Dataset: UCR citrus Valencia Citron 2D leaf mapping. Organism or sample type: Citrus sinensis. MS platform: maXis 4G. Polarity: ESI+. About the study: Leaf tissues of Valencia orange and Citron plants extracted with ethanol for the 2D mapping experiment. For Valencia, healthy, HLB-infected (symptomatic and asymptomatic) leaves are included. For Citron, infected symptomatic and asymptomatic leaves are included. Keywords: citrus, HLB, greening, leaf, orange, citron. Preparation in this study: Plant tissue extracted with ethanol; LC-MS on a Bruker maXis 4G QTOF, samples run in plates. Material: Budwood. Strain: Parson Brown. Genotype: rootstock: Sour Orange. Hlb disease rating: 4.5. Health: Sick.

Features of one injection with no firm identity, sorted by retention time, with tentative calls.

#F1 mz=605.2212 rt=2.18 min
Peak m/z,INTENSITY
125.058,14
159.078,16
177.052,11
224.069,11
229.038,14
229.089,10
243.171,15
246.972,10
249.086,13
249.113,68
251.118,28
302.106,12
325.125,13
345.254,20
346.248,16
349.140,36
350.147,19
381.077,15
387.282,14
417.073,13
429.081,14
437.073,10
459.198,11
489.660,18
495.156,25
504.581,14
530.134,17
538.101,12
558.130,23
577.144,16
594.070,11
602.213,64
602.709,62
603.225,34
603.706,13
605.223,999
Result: [M+Na]+ of C28H38O13; a weak lead is Lyoniresinol 9'-glucoside, COc1cc(C2c3c(cc(OC)c(O)c3OC)CC(CO)C2COC2OC(CO)C(O)C(O)C2O)cc(OC)c1O or something close to it.

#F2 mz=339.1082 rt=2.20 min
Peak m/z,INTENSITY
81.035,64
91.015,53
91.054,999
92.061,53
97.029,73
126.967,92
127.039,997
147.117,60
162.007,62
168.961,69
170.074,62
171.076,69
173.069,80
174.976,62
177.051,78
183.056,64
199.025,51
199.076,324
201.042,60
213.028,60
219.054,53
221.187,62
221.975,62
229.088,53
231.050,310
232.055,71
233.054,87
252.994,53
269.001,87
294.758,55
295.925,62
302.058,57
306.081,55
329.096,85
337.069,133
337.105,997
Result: Best ion formula, uncertain: C16H19O8+. A better scan would help confirm this.
Assigned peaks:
- 91.054 = C7H7+
- 97.029 = C5H5O2+
- 127.039 = C6H7O3+
- 147.117 = C11H15+ loss of C5H4O8
- 199.025 = C8H7O6+ loss of C8H12O2
- 199.076 = C13H11O2+ loss of C3H8O6
- 229.088 = C14H13O3+ loss of C2H6O5
- 231.050 = C9H11O7+ loss of C7H8O

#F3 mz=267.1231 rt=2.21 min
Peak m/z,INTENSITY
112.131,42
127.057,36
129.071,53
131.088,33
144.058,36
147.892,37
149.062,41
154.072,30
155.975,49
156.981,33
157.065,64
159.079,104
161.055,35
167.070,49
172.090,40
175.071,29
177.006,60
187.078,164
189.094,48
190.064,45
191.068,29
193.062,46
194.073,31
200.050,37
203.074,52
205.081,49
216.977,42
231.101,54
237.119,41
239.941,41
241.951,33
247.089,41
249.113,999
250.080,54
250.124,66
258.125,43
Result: C14H19O5+; most likely C14H18O5 as [M+H]+. No structure assigned.
Assigned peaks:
- 157.065 = C11H9O+ loss of C3H10O4
- 159.079 = C11H11O+ loss of C3H8O4
- 167.070 = C9H11O3+ loss of C5H8O2
- 231.101 = C14H15O3+ loss of 2 H2O
- 249.113 = C14H17O4+ loss of H2O

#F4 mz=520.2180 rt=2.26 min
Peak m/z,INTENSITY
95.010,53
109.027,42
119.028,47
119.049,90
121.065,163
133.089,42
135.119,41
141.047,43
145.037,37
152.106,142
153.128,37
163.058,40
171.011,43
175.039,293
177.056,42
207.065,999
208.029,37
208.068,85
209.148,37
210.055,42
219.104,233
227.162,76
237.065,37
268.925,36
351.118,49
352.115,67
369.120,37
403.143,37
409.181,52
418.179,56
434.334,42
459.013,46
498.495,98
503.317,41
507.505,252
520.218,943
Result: C26H34NO10+; most likely C26H33NO10 as [M+H]+. No structure assigned. Likely class: Cinnamic acids and derivatives. A better scan would help confirm this.
Assigned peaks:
- 109.027 = C6H5O2+
- 119.049 = C8H7O+
- 121.065 = C8H9O+
- 152.106 = C9H14NO+
- 175.039 = C10H7O3+
- 207.065 = C11H11O4+
- 210.055 = C13H8NO2+
- 227.162 = C13H23O3+
- 520.218 = precursor
Ranked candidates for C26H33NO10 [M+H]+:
- CNCCc1ccc(OC2OC(COC(=O)C=Cc3cc(OC)c(O)c(OC)c3)C(O)C(O)C2O)cc1 (in silico): 19%
- something else: 81%

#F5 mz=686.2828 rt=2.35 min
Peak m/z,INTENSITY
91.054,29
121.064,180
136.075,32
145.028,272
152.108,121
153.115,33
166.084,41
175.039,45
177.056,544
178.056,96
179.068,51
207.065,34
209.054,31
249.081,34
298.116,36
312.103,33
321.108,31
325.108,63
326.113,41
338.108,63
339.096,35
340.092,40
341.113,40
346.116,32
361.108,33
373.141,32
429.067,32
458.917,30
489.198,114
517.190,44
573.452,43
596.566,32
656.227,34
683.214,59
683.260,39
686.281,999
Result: C35H44NO13+; most likely C35H43NO13 as [M+H]+. No structure assigned. A better scan would help confirm this.
Assigned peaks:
- 91.054 = C7H7+
- 121.064 = C8H9O+
- 136.075 = C8H10NO+
- 145.028 = C9H5O2+
- 152.108 = C9H14NO+
- 175.039 = C10H7O3+
- 177.056 = C10H9O3+
- 207.065 = C11H11O4+
- 312.103 = C21H14NO2+
- 325.108 = C19H17O5+
- 338.108 = C12H20NO10+
- 346.116 = C14H20NO9+
- 361.108 = C22H17O5+
- 373.141 = C24H21O4+
- 429.067 = C17H17O13+
- 489.198 = C22H33O12+ loss of C13H11NO
- 517.190 = C23H33O13+ loss of C12H11N
- 686.281 = precursor

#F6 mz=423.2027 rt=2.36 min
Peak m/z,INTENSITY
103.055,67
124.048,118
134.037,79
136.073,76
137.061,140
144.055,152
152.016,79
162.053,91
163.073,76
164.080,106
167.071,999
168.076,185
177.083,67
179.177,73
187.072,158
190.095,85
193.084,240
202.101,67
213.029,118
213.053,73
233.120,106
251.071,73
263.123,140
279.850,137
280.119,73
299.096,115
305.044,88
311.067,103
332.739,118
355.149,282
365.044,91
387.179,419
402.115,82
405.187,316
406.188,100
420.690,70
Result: Best ion formula, uncertain: C22H31O8+.

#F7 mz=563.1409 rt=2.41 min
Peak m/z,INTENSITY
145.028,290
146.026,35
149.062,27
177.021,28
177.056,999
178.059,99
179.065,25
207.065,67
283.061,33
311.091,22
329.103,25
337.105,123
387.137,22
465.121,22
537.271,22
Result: Best ion formula, uncertain: C26H27O14+.
Assigned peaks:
- 145.028 = C9H5O2+
- 177.056 = C10H9O3+
- 207.065 = C11H11O4+
- 337.105 = C20H17O5+
Ranked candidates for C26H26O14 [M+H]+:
- COc1cc(C=CC(=O)OC(C(=O)O)C(O)C(OC(=O)C=Cc2ccc(O)c(OC)c2)C(O)C(=O)O)ccc1O: 26%
- COc1cc(C=CC(=O)OC(C(=O)O)C(O)C(O)C(OC(=O)C=Cc2ccc(O)c(OC)c2)C(=O)O)ccc1O (in silico): 9%
- something else: 65%

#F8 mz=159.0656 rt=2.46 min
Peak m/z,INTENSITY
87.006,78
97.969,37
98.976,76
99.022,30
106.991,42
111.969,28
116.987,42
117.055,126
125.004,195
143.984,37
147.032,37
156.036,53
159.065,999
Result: Best ion formula, uncertain: C7H11O4+. A better scan would help confirm this.

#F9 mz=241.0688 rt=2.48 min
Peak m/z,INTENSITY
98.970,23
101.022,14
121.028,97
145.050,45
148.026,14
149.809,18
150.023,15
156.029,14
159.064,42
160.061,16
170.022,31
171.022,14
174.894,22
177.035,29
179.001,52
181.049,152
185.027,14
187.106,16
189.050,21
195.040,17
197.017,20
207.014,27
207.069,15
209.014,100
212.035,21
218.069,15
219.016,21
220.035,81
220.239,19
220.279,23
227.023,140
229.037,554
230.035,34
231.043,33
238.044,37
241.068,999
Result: Composition C9H14NaO6+; not identified further.

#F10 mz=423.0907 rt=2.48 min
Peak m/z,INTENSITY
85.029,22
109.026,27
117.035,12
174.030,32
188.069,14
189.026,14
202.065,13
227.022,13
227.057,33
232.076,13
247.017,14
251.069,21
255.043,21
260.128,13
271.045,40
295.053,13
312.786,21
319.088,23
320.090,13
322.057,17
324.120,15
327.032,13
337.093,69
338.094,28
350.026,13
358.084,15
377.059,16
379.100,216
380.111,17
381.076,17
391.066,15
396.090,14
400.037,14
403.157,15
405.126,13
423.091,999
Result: C17H20NaO11+; most likely C17H20O11 as [M+Na]+. No structure assigned. A better scan would help confirm this.
Assigned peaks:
- 85.029 = C4H5O2+
- 109.026 = C4H6NaO2+
- 189.026 = C3H9O9+
- 271.045 = C11H11O8+ loss of C6H9NaO3
- 337.093 = C16H17O8+ loss of CH3NaO3
- 379.100 = C16H20NaO9+ loss of CO2
- 381.076 = C15H18NaO10+ loss of C2H2O
- 391.066 = C16H16NaO10+ loss of CH4O
- 423.091 = precursor

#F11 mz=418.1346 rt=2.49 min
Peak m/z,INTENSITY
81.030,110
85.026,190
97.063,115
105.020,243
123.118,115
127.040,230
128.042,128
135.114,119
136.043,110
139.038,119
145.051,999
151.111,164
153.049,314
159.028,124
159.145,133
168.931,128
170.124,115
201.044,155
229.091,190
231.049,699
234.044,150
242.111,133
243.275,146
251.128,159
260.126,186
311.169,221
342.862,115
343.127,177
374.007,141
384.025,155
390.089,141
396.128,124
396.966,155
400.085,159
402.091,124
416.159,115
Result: Best ion formula, uncertain: C17H24NO11+.
Assigned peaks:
- 123.118 = C9H15+
- 139.038 = C7H7O3+
- 145.051 = C6H9O4+
- 151.111 = C10H15O+
- 159.028 = C6H7O5+
- 229.091 = C7H17O8+ loss of C10H7NO3
- 231.049 = C9H11O7+ loss of C8H13NO4
- 234.044 = C4H12NO10+ loss of C13H12O
- 251.128 = C14H19O4+ loss of C3H5NO7

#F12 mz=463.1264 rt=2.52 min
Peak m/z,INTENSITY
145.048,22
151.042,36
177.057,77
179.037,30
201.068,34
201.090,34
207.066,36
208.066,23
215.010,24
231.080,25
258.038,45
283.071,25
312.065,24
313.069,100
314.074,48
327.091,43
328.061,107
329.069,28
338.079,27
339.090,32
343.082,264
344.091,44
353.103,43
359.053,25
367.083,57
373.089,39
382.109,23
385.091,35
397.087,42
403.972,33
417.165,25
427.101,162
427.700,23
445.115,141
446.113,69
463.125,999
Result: Best ion formula, uncertain: C22H23O11+. Possibly formed in the source.
Assigned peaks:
- 201.068 = C16H9+
- 201.090 = C13H13O2+
- 207.066 = C11H11O4+
- 231.080 = C17H11O+
- 313.069 = C17H13O6+ loss of C5H10O5
- 343.082 = C18H15O7+ loss of C4H8O4
- 353.103 = C20H17O6+ loss of C2H6O5
- 359.053 = C21H11O6+ loss of CH12O5
- 367.083 = C20H15O7+ loss of C2H8O4
- 373.089 = C19H17O8+ loss of C3H6O3
- 385.091 = C20H17O8+ loss of C2H6O3
- 427.101 = C22H19O9+ loss of 2 H2O
- 445.115 = C22H21O10+ loss of H2O
- 463.125 = precursor

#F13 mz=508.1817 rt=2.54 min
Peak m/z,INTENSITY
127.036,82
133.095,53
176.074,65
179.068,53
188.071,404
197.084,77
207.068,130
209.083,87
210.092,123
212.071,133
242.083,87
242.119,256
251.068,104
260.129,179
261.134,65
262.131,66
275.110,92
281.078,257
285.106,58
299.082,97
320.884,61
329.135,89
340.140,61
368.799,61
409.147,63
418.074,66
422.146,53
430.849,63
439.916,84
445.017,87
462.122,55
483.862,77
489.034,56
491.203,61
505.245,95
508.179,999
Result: C24H30NO11+; most likely C24H29NO11 as [M+H]+. No structure assigned. A better scan would help confirm this.
Assigned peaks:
- 188.071 = C11H10NO2+
- 210.092 = C14H12NO+
- 212.071 = C13H10NO2+
- 242.083 = C14H12NO3+
- 242.119 = C15H16NO2+
- 251.068 = C16H11O3+
- 260.129 = C15H18NO3+
- 275.110 = C12H19O7+
- 281.078 = C17H13O4+
- 340.140 = C16H22NO7+ loss of C8H8O4
- 409.147 = C20H25O9+ loss of C4H5NO2
- 422.146 = C20H24NO9+ loss of C4H6O2
- 508.179 = precursor

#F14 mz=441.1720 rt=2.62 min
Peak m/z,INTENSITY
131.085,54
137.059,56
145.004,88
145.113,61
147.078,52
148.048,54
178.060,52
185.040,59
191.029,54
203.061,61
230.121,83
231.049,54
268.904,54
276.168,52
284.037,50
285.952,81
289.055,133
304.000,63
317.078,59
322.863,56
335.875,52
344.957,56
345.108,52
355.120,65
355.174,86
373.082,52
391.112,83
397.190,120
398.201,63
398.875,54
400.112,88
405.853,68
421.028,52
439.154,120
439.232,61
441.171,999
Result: Best ion formula, uncertain: C19H30NaO10+. A better scan would help confirm this.

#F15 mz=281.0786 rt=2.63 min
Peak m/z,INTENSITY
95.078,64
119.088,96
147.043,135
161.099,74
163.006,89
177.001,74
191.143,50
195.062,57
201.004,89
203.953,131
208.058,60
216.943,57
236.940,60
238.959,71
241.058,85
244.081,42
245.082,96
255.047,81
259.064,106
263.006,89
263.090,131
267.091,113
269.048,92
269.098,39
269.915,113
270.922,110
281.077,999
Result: Composition C15H14NaO4+; not identified further. This ion alone may not settle the call.

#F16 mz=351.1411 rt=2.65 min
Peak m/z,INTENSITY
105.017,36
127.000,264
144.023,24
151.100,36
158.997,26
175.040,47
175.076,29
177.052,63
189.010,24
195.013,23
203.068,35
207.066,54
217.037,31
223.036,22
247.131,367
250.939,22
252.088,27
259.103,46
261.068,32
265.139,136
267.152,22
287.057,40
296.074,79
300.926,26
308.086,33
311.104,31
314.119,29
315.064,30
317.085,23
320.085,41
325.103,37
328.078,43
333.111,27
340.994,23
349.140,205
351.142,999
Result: Best ion formula, uncertain: C16H24NaO7+.
Assigned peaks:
- 105.017 = C3H5O4+
- 127.000 = C3H4NaO4+
- 175.040 = C10H7O3+ loss of C6H17NaO4
- 175.076 = C11H11O2+ loss of C5H13NaO5
- 177.052 = C8H10NaO3+ loss of C8H14O4
- 203.068 = C10H12NaO3+ loss of C6H12O4
- 207.066 = C11H11O4+ loss of C5H13NaO3
- 265.139 = C13H22NaO4+ loss of C3H2O3
- 351.142 = precursor
